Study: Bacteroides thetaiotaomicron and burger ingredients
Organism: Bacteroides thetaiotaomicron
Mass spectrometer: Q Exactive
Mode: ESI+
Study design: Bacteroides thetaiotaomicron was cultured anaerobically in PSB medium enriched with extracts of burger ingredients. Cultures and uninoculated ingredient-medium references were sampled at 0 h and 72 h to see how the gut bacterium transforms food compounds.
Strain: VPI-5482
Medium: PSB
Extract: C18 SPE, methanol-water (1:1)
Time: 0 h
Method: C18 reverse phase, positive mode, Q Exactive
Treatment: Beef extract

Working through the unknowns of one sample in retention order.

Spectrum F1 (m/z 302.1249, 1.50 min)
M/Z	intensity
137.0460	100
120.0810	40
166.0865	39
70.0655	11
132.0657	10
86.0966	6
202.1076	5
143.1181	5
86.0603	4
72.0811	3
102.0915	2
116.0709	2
Candidate ion formulas, none certain: C14H16N5O3+, score 0.59; C14H24NO2S2+, score 0.35. If right, neutral C14H15N5O3, [M+H]+. Assuming C14H16N5O3+: fragments: 166.0865 C9H12NO2+, 137.0460 C5H5N4O+, 132.0657 C5H10NO3+, 120.0810 C8H10N+, 70.0655 C4H8N+.

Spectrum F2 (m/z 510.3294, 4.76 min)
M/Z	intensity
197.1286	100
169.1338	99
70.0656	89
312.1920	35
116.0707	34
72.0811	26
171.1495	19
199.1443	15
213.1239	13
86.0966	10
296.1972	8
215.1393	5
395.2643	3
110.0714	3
[M+H]+ of C25H43N5O6; probably CC(C)C(N)C(=O)NC(C(=O)N1CCCC1C(=O)NC(C(=O)N1CCCC1C(=O)O)C(C)C)C(C)C or a near isomer. (p = 0.73).
Candidates for C25H43N5O6 [M+H]+, with the chance of each: CC(C)C(N)C(=O)NC(C(=O)N1CCCC1C(=O)NC(C(=O)N1CCCC1C(=O)O)C(C)C)C(C)C 73% | not listed 27%
Peak assignments: 70.0656 = C4H8N+ | 72.0811 = C4H10N+ | 86.0966 = C5H12N+ | 116.0707 = C5H10NO2+ | 169.1338 = C9H17N2O+ | 171.1495 = C9H19N2O+ | 197.1286 = C10H17N2O2+ | 199.1443 = C10H19N2O2+ | 213.1239 = C10H17N2O3+ | 215.1393 = C10H19N2O3+ | 296.1972 = C15H26N3O3+ | 312.1920 = C15H26N3O4+

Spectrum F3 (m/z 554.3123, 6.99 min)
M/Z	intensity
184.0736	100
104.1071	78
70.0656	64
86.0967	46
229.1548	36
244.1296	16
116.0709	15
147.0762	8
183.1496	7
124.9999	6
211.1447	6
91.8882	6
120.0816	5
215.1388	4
Low-mass fragments fit 147.0762 C5H11N2O3+, 116.0709 C5H10NO2+, 104.1071 C5H14NO+, 86.0967 C5H12N+, 70.0656 C4H8N+.

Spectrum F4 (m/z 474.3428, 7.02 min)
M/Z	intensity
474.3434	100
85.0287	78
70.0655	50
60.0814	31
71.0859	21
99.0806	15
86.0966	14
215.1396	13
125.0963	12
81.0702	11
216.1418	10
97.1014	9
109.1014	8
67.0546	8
Tentatively the lipid CAR 18:1;O3 (C25H47NO7, [M+H]+). (p = 0.60).
Peak assignments: 60.0814 = C3H10N+ | 67.0546 = C5H7+ | 70.0655 = C4H8N+ | 71.0859 = C5H11+ | 81.0702 = C6H9+ | 85.0287 = C4H5O2+ | 86.0966 = C5H12N+ | 97.1014 = C7H13+ | 99.0806 = C6H11O+ | 109.1014 = C8H13+ | 125.0963 = C8H13O+ | 474.3434 = precursor

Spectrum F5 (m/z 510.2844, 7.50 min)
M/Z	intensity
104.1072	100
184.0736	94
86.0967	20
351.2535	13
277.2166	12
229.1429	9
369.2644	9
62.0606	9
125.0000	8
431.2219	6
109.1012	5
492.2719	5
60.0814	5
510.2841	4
Candidate ion formulas, none certain: C23H45NO9P+, score 0.75. If right, neutral C23H44NO9P, [M+H]+. Assuming C23H45NO9P+: fragments: 492.2719 C23H43NO8P+, 369.2644 C21H37O5+, 351.2535 C21H35O4+, 277.2166 C18H29O2+, 229.1429 C12H21O4+, 184.0736 C5H15NO4P+, 125.0000 C2H6O4P+, 109.1012 C8H13+, 104.1072 C5H14NO+, 86.0967 C5H12N+, 62.0606 C2H8NO+, 60.0814 C3H10N+.

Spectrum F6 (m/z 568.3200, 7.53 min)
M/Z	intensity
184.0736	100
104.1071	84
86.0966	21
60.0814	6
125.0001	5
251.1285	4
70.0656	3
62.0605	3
Candidate ion formulas, none certain: C33H47NO5P+, score 0.12. Low-mass fragments fit 104.1071 C5H14NO+, 86.0966 C5H12N+, 60.0814 C3H10N+.

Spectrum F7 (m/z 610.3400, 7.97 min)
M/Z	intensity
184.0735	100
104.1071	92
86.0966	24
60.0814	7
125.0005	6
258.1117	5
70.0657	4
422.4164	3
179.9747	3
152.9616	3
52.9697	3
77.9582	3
Low-mass fragments fit 104.1071 C5H14NO+, 86.0966 C5H12N+, 60.0814 C3H10N+.

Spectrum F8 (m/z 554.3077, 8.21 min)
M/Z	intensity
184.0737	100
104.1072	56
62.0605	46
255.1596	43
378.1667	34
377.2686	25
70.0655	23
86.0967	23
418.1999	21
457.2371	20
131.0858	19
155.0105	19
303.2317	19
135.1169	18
Candidate ion formulas, none certain: C27H44N3O9+, score 0.15; C25H49NO10P+, score 0.08. Low-mass fragments fit 135.1169 C10H15+, 131.0858 C10H11+, 104.1072 C5H14NO+, 86.0967 C5H12N+, 70.0655 C4H8N+, 62.0605 C2H8NO+.

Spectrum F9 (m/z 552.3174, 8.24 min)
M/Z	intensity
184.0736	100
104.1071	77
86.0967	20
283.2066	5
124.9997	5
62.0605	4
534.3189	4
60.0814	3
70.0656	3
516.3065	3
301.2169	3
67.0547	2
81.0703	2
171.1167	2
Candidate ion formulas, none certain: C29H46NO9+, score 0.80. Low-mass fragments fit 104.1071 C5H14NO+, 86.0967 C5H12N+.

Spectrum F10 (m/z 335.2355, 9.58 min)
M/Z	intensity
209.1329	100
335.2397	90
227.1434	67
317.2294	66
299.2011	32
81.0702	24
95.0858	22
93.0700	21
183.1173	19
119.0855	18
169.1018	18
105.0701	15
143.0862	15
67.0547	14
Low-mass fragments fit 169.1018 C13H13+, 143.0862 C11H11+, 119.0855 C9H11+, 105.0701 C8H9+, 95.0858 C7H11+, 93.0700 C7H9+, 81.0702 C6H9+, 67.0547 C5H7+.

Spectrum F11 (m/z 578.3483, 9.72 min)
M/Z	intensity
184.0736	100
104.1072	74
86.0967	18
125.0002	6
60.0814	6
Probably PC 20:2;O, C28H52NO9P, as [M+H]+. (p = 0.83).
Peak assignments: 60.0814 = C3H10N+ | 86.0967 = C5H12N+ | 104.1072 = C5H14NO+ | 125.0002 = C2H6O4P+ | 184.0736 = C5H15NO4P+

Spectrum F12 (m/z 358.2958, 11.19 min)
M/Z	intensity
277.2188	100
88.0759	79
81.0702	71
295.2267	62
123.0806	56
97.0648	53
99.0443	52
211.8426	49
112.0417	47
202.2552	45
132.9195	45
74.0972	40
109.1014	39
Tentative composition C20H40NO4+. This scan alone may not settle the call. (p = 0.75).
Peak assignments: 81.0702 = C6H9+ | 97.0648 = C6H9O+ | 99.0443 = C5H7O2+ | 109.1014 = C8H13+ | 123.0806 = C8H11O+ | 295.2267 = C18H31O3+ (C2H9NO lost)

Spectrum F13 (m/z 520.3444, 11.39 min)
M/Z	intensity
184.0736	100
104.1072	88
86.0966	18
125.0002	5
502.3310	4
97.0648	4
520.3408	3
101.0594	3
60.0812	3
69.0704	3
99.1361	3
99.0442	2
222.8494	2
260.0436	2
Candidate ion formulas, none certain: C33H46NO4+, score 0.60. Assuming C33H46NO4+: fragments: 502.3310 C33H44NO3+, 104.1072 C5H14NO+, 86.0966 C5H12N+.

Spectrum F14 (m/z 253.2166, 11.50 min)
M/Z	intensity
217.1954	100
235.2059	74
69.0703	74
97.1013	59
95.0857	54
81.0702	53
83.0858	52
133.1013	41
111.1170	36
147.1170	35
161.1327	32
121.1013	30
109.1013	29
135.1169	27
Tentatively the lipid FA 16:1;O (C16H30O3, [M+H-H2O]+). (p = 0.65).
Peak assignments: 69.0703 = C5H9+ | 81.0702 = C6H9+ | 83.0858 = C6H11+ | 95.0857 = C7H11+ | 97.1013 = C7H13+ | 109.1013 = C8H13+ | 111.1170 = C8H15+ | 121.1013 = C9H13+ | 133.1013 = C10H13+ | 135.1169 = C10H15+ | 217.1954 = C16H25+ (2 H2O lost) | 235.2059 = C16H27O+ (H2O lost)
